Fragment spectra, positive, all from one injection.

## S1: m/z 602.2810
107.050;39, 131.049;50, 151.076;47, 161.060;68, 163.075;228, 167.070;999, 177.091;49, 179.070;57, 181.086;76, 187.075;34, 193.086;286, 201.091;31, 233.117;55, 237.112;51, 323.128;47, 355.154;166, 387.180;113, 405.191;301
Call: [M+NH4]+ of C28H40O13; a weak lead is COc1cc(CC(CO)C(COC2OC(CO)C(O)C(O)C2O)Cc2cc(OC)c(O)c(OC)c2)cc(OC)c1O or something close to it. Likely class: Lignan glycosides. Eluted at 220 s.
Chance of each structure for C28H40O13 [M+NH4]+: COc1cc(CC(CO)C(COC2OC(CO)C(O)C(O)C2O)Cc2cc(OC)c(O)c(OC)c2)cc(OC)c1O: 0.23; COCC(Cc1cc(OC)c(O)c(OC)c1)C(COC1OC(CO)C(O)C(O)C1O)Cc1cc(O)c(O)c(OC)c1: 0.04; COc1cc(CC(CO)C(CO)Cc2cc(OC)c(OC3OC(CO)C(O)C(O)C3O)c(OC)c2)cc(OC)c1O: 0.03; none of these: 0.70

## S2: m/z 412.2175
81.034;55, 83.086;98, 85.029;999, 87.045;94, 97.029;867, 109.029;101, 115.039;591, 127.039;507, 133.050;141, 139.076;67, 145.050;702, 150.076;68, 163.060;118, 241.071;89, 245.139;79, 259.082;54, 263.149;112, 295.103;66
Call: Assigned ions: 145.050 C6H9O4+, 97.029 C5H5O2+, 85.029 C4H5O2+. Likely 3-Hexenylvicianoside, CCC=CCCOC1OC(COC2OCC(O)C(O)C2O)C(O)C(O)C1O or a close isomer (C17H30O10, [M+NH4]+). Likely class: Fatty Acyls. Eluted at 211 s.
Chance of each structure for C17H30O10 [M+NH4]+: 3-Hexenylvicianoside, CCC=CCCOC1OC(COC2OCC(O)C(O)C2O)C(O)C(O)C1O: 0.39; CCC=CCCOC1OC(COC2OC(CO)C(O)C2O)C(O)C(O)C1O: 0.09; CCC=CCCOC1OC(COC2OCC(O)(CO)C2O)C(O)C(O)C1O: 0.04; none of these: 0.48

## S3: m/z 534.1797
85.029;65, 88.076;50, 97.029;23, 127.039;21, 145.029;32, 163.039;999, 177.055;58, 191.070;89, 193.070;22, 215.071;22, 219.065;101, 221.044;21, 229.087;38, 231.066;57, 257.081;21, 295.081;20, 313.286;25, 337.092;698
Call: Peaks explained: 337.092 C16H17O8+, 163.039 C9H7O3+. Likely formula C22H28O14 ([M+NH4]+, ion C22H32NO14+). Eluted at 186 s.

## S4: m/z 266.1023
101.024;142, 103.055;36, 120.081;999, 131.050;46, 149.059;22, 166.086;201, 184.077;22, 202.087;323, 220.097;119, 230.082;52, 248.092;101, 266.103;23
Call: Mass differences fit H2O to 248.092, CH2O2 to 220.097, CH2O2 + H2O to 202.087. Fragments: 202.087 C12H12NO2+, 166.086 C9H12NO2+, 120.081 C8H10N+. [M+H]+ of C13H15NO5, probably N-succinyl-phenylalanine, O=C(O)CCC(=O)NC(Cc1ccccc1)C(=O)O. Likely class: Carboxylic acids and derivatives. Eluted at 216 s.
Chance of each structure for C13H15NO5 [M+H]+: N-succinyl-phenylalanine, O=C(O)CCC(=O)NC(Cc1ccccc1)C(=O)O: 0.74; none of these: 0.26

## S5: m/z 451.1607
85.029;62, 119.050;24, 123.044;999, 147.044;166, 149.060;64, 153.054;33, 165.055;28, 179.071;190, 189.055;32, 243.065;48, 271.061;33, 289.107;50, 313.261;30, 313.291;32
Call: Assigned ions: 179.071 C10H11O3+, 123.044 C7H7O2+. Likely formula C22H26O10 ([M+H]+, ion C22H27O10+). Eluted at 191 s.
Chance of each structure for C22H26O10 [M+H]+: Auriculoside, COc1c(O)cc(C2CCc3ccc(O)cc3O2)cc1OC1OC(CO)C(O)C(O)C1O: 0.12; none of these: 0.88

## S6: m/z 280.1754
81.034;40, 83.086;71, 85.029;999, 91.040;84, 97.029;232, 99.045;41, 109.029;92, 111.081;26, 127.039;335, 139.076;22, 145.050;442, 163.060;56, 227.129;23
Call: Main product ions: 145.050 C6H9O4+, 85.029 C4H5O2+. [M+NH4]+ of C12H22O6; a weak lead is CCC=CCCOC1OC(CO)C(O)C(O)C1O or something close to it. Eluted at 194 s.

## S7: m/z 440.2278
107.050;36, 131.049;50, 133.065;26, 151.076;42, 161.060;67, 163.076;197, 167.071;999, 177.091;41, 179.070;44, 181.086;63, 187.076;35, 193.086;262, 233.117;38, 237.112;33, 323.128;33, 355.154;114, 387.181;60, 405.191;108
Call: Mass differences fit H2O + NH3 to 405.191. Fragment formulas: 193.086 C11H13O3+, 167.071 C9H11O3+, 163.076 C10H11O2+. [M+NH4]+ of C22H30O8; best candidate, uncertain: 5,5'-Dimethoxysecoisolariciresinol, COc1cc(CC(CO)C(CO)Cc2cc(OC)c(O)c(OC)c2)cc(OC)c1O. Likely class: Dibenzylbutane lignans. Eluted at 248 s.
Chance of each structure for C22H30O8 [M+NH4]+: 5,5'-Dimethoxysecoisolariciresinol, COc1cc(CC(CO)C(CO)Cc2cc(OC)c(O)c(OC)c2)cc(OC)c1O: 0.54; none of these: 0.46

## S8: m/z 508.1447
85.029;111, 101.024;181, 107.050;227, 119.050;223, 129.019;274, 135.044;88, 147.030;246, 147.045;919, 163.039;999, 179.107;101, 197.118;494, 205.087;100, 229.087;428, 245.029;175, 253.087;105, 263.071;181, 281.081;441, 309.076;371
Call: Main product ions: 197.118 C11H17O3+, 163.039 C9H7O3+, 147.045 C9H7O2+. Tentative composition C23H26NO12+. Eluted at 195 s.

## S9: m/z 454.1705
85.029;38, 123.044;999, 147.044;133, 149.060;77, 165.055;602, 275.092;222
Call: Likely formula C21H24O10 ([M+NH4]+, ion C21H28NO10+). Likely class: Flavonoids. Eluted at 221 s.

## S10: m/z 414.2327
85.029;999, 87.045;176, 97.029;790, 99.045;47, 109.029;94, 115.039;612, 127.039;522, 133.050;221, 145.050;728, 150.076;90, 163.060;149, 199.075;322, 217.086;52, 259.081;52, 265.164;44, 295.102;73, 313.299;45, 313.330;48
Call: Main product ions: 145.050 C6H9O4+, 97.029 C5H5O2+, 85.029 C4H5O2+. [M+NH4]+ of C17H32O10; a weak lead is hexyl 6-O-pentopyranosylhexopyranoside, CCCCCCOC1OC(COC2OCC(O)C(O)C2O)C(O)C(O)C1O or something close to it. Likely class: Fatty Acyls. Eluted at 233 s.
Chance of each structure for C17H32O10 [M+NH4]+: hexyl 6-O-pentopyranosylhexopyranoside, CCCCCCOC1OC(COC2OCC(O)C(O)C2O)C(O)C(O)C1O: 0.42; 1-Hexanol arabinosylglucoside, CCCCCCOC1OC(COC2OC(CO)C(O)C2O)C(O)C(O)C1O: 0.09; none of these: 0.49

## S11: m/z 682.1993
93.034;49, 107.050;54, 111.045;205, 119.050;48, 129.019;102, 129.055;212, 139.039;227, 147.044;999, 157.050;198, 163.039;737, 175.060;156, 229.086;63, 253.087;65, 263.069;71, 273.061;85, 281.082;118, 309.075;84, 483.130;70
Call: Tentative composition C30H36NO17+. Eluted at 185 s.

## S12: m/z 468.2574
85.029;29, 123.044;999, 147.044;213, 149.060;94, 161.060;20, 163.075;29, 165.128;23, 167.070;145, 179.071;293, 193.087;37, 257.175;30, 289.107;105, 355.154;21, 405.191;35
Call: Fragments: 179.071 C10H11O3+, 123.044 C7H7O2+. Tentative composition C24H38NO8+. Eluted at 247 s.

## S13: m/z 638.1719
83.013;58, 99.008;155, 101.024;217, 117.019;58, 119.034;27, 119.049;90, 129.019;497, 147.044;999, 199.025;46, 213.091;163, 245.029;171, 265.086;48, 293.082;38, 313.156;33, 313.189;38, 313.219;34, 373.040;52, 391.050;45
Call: Tentative formulas, best first: C28H32NO16+, score 0.60. If C28H32NO16+: fragment formulas: 147.044 C9H7O2+, 129.019 C5H5O4+, 101.024 C4H5O3+. Eluted at 226 s.

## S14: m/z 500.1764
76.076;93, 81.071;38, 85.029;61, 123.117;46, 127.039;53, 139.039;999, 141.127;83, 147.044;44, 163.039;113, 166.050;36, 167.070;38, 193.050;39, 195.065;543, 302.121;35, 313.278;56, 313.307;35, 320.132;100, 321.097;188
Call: Main product ions: 321.097 C16H17O7+, 195.065 C10H11O4+, 139.039 C7H7O3+. [M+NH4]+ of C22H26O12; a weak lead is 4'-Methylgallocatechin 3'-O-.beta.-glucopyranoside, COc1c(O)cc(C2Oc3cc(O)cc(O)c3CC2O)cc1OC1OC(CO)C(O)C(O)C1O or something close to it. Likely class: Flavonoids. Eluted at 194 s.

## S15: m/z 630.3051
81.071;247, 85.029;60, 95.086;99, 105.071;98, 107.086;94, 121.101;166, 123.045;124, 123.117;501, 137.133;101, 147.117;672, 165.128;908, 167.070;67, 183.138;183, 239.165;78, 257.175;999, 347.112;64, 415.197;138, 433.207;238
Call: Small ions: 147.117 C11H15+, 137.133 C10H17+, 123.117 C9H15+, 121.101 C9H13+, 81.071 C6H9+. Tentative formulas, best first: C30H49NO11P+, score 0.23. Eluted at 233 s.

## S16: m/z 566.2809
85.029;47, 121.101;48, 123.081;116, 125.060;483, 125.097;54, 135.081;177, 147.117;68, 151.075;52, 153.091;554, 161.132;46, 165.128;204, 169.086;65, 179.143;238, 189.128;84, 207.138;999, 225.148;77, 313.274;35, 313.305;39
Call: Main product ions: 207.138 C13H19O2+, 179.143 C12H19O+, 153.091 C9H13O2+, 125.060 C7H9O2+. Likely formula C25H40O13 ([M+NH4]+, ion C25H44NO13+). Eluted at 214 s.

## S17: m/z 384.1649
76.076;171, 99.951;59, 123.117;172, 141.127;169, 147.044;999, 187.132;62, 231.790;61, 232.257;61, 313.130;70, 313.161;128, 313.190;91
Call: Main product ions: 313.130 C15H21O7+, 147.044 C9H7O2+, 141.127 C9H17O+, 123.117 C9H15+. Tentative composition C18H26NO8+. Eluted at 204 s.
Chance of each structure for C18H22O8 [M+NH4]+: CCOC1(C(=O)O)CC(O)C(O)C(OC(=O)C=Cc2ccc(O)cc2)C1: 0.11; CCOC(=O)C1(O)CC(O)C(O)C(OC(=O)C=Cc2ccc(O)cc2)C1: 0.06; O=C(O)CCC1(O)CC(O)C(O)C(OC(=O)C=Cc2ccc(O)cc2)C1: 0.05; CCOC(=O)C1(O)CC(O)C(OC(=O)C=Cc2ccc(O)cc2)C(O)C1 (in silico): 0.04; none of these: 0.74

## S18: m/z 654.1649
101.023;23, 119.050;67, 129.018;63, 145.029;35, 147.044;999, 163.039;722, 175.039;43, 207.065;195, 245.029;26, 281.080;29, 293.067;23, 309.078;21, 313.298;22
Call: Tentative formulas, best first: C21H37NO20P+, score 0.20. Eluted at 184 s.

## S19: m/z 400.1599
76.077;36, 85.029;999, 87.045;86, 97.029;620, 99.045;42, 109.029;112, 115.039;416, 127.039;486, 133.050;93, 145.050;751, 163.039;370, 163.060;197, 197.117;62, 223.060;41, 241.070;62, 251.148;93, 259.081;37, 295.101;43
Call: Tentative formulas, best first: C18H26NO9+, score 0.58. Top candidate: [M+NH4]+ of C18H22O9. If C18H26NO9+: peaks explained: 145.050 C6H9O4+, 97.029 C5H5O2+, 85.029 C4H5O2+. Eluted at 186 s.

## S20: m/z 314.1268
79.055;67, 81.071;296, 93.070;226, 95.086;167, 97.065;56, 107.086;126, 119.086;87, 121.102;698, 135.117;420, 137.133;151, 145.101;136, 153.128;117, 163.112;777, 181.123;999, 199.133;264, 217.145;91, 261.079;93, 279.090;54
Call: Fragment formulas: 163.112 C11H15O+, 135.117 C10H15+, 121.102 C9H13+, 81.071 C6H9+. Likely formula C11H20O7S ([M+NH4]+, ion C11H24NO7S+). Eluted at 219 s.

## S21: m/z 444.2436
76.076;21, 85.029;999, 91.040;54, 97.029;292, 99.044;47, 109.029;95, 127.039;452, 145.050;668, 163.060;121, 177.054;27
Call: Fragment formulas: 145.050 C6H9O4+, 127.039 C6H7O3+, 85.029 C4H5O2+. [M+NH4]+ of C18H34O11; a weak lead is CCCCCCOC1OC(COC2OC(CO)C(O)C(O)C2O)C(O)C(O)C1O or something close to it. Likely class: Fatty Acyls. Eluted at 210 s.
Chance of each structure for C18H34O11 [M+NH4]+: CCCCCCOC1OC(CO)C(OC2OC(CO)C(O)C(O)C2O)C(O)C1O: 0.25; CCCCCCOC1OC(COC2OC(CO)C(O)C(O)C2O)C(O)C(O)C1O: 0.04; none of these: 0.71

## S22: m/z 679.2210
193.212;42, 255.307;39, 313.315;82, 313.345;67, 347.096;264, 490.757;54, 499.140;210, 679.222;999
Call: Tentative composition C30H40NaO16+. Eluted at 240 s.

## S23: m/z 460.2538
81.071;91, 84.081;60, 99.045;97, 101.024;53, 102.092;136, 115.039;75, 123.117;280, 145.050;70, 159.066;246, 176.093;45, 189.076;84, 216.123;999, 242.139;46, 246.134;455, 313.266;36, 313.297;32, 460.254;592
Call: Fragments: 246.134 C11H20NO5+, 216.123 C10H18NO4+, 123.117 C9H15+. Likely formula C22H37NO9 ([M+H]+, ion C22H38NO9+). Eluted at 192 s.
Chance of each structure for C22H37NO9 [M+H]+: COC(=O)CCC(=O)OC1CC(C)(C)N(CCOC(=O)CCC(=O)OCCO)C(C)(C)C1 (in silico): 0.20; none of these: 0.80

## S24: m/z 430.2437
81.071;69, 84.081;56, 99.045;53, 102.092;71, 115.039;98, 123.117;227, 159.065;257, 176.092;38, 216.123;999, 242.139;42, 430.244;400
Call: Peaks explained: 216.123 C10H18NO4+, 159.065 C7H11O4+, 123.117 C9H15+, 115.039 C5H7O3+. [M+H]+ of C21H35NO8, probably COC(=O)CCC(=O)OCCN1C(C)(C)CC(OC(=O)CCC(=O)OC)CC1(C)C. Likely class: Carboxylic acids and derivatives. Eluted at 215 s.
Chance of each structure for C21H35NO8 [M+H]+: COC(=O)CCC(=O)OCCN1C(C)(C)CC(OC(=O)CCC(=O)OC)CC1(C)C: 0.78; none of these: 0.22

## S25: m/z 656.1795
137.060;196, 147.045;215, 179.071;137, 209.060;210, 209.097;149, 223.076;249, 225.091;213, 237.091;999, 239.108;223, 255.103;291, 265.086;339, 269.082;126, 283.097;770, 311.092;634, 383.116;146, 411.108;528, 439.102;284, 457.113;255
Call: Tentative formulas, best first: C26H35NNaO17+, score 0.09. Eluted at 251 s.

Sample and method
Species: Psychotria insularum
MS platform: Q Exactive
Preparation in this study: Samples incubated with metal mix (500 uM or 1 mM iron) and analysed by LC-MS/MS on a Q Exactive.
This injection: material: leaf extract; treatment: no metal added
Dataset: 10142020 Fe binding compounds
Tags: psychotria insularum, leaf extract, iron-binding, flavonol glycosides
